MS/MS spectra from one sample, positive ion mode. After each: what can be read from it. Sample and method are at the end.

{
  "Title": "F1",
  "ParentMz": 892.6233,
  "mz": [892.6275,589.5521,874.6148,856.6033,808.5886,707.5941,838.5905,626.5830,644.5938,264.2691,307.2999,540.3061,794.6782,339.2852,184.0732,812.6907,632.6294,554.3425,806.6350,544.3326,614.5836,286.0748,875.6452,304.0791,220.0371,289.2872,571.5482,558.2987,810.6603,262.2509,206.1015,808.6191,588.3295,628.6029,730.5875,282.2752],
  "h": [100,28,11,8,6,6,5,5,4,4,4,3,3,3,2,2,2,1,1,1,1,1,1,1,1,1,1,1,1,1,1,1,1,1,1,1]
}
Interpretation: Neutral losses: H2O to 874.6148, 2 H2O to 856.6033. It comes off at 444 s.

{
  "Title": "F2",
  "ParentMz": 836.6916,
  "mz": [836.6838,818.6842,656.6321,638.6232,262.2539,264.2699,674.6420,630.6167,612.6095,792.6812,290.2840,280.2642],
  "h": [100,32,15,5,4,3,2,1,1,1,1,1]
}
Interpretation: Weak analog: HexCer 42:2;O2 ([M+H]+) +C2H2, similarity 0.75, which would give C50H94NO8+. Neutral losses: H2O to 818.6842, C6H12O6 to 656.6321. It comes off at 485 s.

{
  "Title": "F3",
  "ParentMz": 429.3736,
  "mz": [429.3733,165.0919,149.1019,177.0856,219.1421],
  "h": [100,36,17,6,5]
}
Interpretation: Best ion formula, uncertain: C29H49O2+. This scan alone may not settle the call. Estimated probability 0.75. It comes off at 422 s.
Peak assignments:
  165.0919 C10H13O2+
  429.3733 precursor

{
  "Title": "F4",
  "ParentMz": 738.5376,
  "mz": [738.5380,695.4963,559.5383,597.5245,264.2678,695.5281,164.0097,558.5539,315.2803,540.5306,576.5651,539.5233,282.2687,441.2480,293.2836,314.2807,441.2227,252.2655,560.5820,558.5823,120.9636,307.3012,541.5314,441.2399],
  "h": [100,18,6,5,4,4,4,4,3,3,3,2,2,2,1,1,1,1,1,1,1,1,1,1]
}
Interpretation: Best ion formula, uncertain: C40H78NNaO7P+. It comes off at 450 s.
Peak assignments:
  314.2807 C20H37NNa+
  539.5233 C38H67O+
  560.5820 C38H74NO+
  597.5245 C38H70NaO3+
  695.4963 C38H73NaO7P+ (C2H5N lost)
  738.5380 precursor

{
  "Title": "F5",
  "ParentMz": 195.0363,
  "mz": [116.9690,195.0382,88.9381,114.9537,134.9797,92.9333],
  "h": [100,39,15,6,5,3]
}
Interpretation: Likely inorganic or metal-containing ion. Estimated probability 0.80. It comes off at 427 s.

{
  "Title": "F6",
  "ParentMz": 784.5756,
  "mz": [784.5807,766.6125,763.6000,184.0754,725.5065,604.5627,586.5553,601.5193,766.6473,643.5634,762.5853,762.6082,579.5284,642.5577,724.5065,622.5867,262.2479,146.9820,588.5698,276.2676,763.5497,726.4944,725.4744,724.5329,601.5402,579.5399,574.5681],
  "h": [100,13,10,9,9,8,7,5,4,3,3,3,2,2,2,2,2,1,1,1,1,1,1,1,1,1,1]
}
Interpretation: Best ion formula, uncertain: C42H84NNaO8P+. This ion alone may not settle the call. Estimated probability 0.59. It comes off at 431 s.
Peak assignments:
  146.9820 C2H5NaO4P+
  184.0754 C12H10NO+
  643.5634 C40H76NaO4+
  725.5065 C39H75NaO8P+ (C3H9N lost)
  784.5807 precursor

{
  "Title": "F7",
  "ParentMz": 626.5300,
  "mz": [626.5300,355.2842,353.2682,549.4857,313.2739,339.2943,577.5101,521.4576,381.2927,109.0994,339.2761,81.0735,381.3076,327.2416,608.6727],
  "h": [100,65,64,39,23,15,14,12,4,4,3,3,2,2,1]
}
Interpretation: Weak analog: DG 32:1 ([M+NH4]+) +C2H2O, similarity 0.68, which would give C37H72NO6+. Formula candidates: C37H72NO6+, score 0.60. Assuming C37H72NO6+: fragment formulas: 549.4857 C35H65O4+, 521.4576 C33H61O4+, 355.2842 C21H39O4+, 353.2682 C21H37O4+, 313.2739 C19H37O3+. It comes off at 481 s.

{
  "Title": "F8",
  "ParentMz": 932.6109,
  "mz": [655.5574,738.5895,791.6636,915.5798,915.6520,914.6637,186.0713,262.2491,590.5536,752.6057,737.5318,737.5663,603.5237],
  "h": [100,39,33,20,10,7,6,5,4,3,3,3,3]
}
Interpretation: Best ion formula, uncertain: C49H91NO13P+. This scan alone may not settle the call. Estimated probability 0.73. It comes off at 391 s.
Peak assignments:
  590.5536 C38H72NO3+

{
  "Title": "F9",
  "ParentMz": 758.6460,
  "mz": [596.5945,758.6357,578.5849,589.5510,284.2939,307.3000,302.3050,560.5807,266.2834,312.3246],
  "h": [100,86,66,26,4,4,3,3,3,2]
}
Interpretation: Probably HexCer 38:0;O2, C44H87NO8, as [M+H]+. Estimated probability 0.83. It comes off at 458 s.
Peak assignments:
  284.2939 C18H38NO+
  578.5849 C38H76NO2+
  596.5945 C38H78NO3+

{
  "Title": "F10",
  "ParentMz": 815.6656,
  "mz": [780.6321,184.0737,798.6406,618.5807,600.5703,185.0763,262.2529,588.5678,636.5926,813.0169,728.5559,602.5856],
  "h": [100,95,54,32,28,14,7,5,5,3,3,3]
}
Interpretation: Neutral losses: NH3 to 798.6406, H2O + NH3 to 780.6321. It comes off at 442 s.

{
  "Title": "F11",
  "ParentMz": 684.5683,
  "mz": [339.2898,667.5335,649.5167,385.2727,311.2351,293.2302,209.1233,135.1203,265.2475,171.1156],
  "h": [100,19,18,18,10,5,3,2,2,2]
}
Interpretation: A weak lead: Cer 42:3;O2, C42H79NO3, [M+K]+. This ion alone may not settle the call. Estimated probability 0.65. It comes off at 455 s.
Peak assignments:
  339.2898 C21H39O3+

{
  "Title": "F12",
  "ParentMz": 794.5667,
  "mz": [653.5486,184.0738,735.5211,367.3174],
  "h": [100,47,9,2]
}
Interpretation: Best ion formula, uncertain: C45H81NO8P+. It comes off at 428 s.

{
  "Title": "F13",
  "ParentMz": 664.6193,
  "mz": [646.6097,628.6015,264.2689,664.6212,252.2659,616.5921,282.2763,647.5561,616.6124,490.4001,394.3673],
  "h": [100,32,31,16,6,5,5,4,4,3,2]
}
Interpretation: A weak lead: Cer 42:2;O3, C42H81NO4, [M+H]+. Estimated probability 0.63. It comes off at 470 s.
Peak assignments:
  264.2689 C18H34N+
  628.6015 C42H78NO2+ (2 H2O lost)
  646.6097 C42H80NO3+ (H2O lost)
  664.6212 precursor

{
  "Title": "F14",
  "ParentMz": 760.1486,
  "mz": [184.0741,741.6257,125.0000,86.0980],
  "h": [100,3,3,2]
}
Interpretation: Likely siloxane background ion. This scan alone may not settle the call. Estimated probability 0.90. It comes off at 430 s.

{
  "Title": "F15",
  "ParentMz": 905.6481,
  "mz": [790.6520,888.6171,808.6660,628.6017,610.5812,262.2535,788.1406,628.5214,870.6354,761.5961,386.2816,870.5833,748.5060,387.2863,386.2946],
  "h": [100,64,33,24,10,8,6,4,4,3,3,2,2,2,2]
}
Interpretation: A weak lead: SHexCer 42:3;O2, C48H89NO11S, [M+NH4]+. Estimated probability 0.53. It comes off at 396 s.
Peak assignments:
  262.2535 C18H32N+
  610.5812 C38H76NO4+
  808.6660 C48H90NO8+ (H3NO3S lost)
  888.6171 C48H90NO11S+ (NH3 lost)

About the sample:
Source: Mus musculus
Run details: genotype: db/db diabetic; method: positive ion mode; health: diabetic; material: Sciatic Nerve
Project: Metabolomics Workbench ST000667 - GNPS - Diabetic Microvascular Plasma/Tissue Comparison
